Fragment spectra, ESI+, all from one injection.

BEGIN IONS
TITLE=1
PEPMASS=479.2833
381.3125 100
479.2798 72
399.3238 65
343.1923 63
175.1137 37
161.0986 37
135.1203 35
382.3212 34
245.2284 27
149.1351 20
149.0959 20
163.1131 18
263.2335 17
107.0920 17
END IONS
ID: Tentative composition C27H43O5S+. Estimated probability 0.69. Eluted at 6.6 min.
Peak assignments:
- 479.2798 = precursor
- 399.3238 = C27H43O2+ (SO3 lost)
- 382.3212 = C27H42O+•
- 381.3125 = C27H41O+ (H2O4S lost)
- 245.2284 = C15H33S+
- 175.1137 = C9H19OS+
- 161.0986 = C8H17OS+
- 149.0959 = C10H13O+
Possible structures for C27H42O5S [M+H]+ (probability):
- CC(CCCC(C)C1CCC2C3C=CC4=CC(=O)CCC4(C)C3CCC12C)COS(=O)(=O)O (in silico) 0.11
- something else 0.89

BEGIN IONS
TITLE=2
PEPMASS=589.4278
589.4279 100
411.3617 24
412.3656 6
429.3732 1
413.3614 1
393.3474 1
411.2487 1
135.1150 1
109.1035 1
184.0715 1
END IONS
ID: Tentative composition C30H62NaO9+. This ion alone may not settle the call. Estimated probability 0.62. Eluted at 7.1 min.

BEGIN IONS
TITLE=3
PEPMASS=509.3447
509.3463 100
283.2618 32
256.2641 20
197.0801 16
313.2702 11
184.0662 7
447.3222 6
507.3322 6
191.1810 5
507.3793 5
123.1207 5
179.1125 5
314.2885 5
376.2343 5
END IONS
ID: Ion formula C27H50NaO7+; adduct and structure open. A better scan would help confirm this. Eluted at 7.5 min.

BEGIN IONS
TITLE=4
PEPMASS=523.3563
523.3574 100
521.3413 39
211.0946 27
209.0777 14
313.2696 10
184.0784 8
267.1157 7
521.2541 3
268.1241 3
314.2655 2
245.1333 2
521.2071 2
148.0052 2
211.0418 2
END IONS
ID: Tentative composition C28H52NaO7+. Eluted at 7.6 min.

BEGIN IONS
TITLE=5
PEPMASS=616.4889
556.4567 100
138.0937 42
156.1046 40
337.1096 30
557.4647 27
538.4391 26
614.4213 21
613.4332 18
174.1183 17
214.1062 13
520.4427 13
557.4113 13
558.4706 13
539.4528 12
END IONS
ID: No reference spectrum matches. No confident formula. Mass differences fit C6H6 to 538.4391. Eluted at 7.7 min.

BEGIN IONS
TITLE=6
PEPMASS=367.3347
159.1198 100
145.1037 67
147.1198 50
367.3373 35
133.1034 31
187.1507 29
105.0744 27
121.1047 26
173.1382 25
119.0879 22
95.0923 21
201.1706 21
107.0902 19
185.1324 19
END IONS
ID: Tentative composition C27H43+. Some main peaks are unassigned, so the spectrum may be mixed. Eluted at 7.8 min.

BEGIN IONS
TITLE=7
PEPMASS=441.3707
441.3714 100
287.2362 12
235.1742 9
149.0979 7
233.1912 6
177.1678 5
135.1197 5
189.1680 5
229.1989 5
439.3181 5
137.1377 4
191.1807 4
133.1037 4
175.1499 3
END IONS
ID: Ion formula C30H49O2+; adduct and structure open. Eluted at 8.0 min.

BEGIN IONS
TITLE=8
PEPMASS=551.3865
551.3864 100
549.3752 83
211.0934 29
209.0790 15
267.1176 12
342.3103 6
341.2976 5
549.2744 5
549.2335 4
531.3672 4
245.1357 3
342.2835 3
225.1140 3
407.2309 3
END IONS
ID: Tentative composition C30H56NaO7+. Eluted at 8.1 min.

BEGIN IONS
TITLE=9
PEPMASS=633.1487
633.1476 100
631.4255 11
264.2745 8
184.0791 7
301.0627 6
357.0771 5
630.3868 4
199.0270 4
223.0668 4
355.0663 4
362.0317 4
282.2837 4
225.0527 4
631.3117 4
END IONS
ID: Reads as siloxane background ion. A better scan would help confirm this. Estimated probability 0.93. Eluted at 8.1 min.

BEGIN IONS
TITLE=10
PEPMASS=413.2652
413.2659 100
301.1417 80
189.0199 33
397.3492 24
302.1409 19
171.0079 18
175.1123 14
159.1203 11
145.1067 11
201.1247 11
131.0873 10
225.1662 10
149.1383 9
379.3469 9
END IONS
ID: Tentatively Diisooctyl phthalate, CC(C)CCCCCOC(=O)c1ccccc1C(=O)OCCCCCC(C)C or a related isomer (C24H38O4, [M+Na]+). Eluted at 8.2 min.

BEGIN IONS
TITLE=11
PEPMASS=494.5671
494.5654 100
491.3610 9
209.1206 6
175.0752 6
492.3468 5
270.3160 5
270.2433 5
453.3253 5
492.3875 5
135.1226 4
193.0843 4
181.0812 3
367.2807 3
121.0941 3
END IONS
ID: Tentative composition C34H72N+. A better scan would help confirm this. Eluted at 8.3 min.

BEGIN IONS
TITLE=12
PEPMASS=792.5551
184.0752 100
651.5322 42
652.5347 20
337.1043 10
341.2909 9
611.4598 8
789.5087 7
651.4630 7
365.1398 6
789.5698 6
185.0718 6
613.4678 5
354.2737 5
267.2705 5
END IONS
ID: Tentative composition C45H79NO8P+. Class: Glycerophospholipids. Estimated probability 0.76. Eluted at 8.4 min.
Peak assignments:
- 365.1398 = C22H21O5+
- 354.2737 = C17H41NO4P+
- 184.0752 = C12H10NO+

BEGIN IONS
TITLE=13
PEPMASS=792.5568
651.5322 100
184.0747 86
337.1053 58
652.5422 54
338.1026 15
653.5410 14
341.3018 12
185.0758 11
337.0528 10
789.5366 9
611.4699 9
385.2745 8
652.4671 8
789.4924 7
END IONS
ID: Tentative composition C45H79NO8P+. Class: Glycerophospholipids. Estimated probability 0.77. Eluted at 8.5 min.
Peak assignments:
- 652.5422 = C39H75NO4P+ (C6H4O4 lost)
- 652.4671 = C37H67NO6P+ (C8H12O2 lost)
- 385.2745 = C25H37O3+
- 338.1026 = C19H16NO5+
- 184.0747 = C12H10NO+

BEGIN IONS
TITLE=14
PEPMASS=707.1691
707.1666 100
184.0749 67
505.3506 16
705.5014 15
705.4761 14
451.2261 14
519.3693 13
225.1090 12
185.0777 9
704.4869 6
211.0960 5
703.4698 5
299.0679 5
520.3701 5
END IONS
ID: Reads as siloxane background ion. A better scan would help confirm this. Estimated probability 0.93. Eluted at 8.6 min.

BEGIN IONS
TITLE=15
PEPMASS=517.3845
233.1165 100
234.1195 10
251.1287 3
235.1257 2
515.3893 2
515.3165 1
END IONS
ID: Likely formula C30H54O5 ([M+Na]+, ion C30H54NaO5+). Estimated probability 0.88. Eluted at 8.6 min.
Peak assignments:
- 233.1165 = C14H17O3+

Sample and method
Source given for the study: animalia
Acquired on: maXis
Preparation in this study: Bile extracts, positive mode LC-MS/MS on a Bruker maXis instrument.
Method: positive mode LC-MS/MS, maXis
Material: bile
Dataset: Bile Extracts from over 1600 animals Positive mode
Keywords: Bile Acids, Animals, Bile Salts
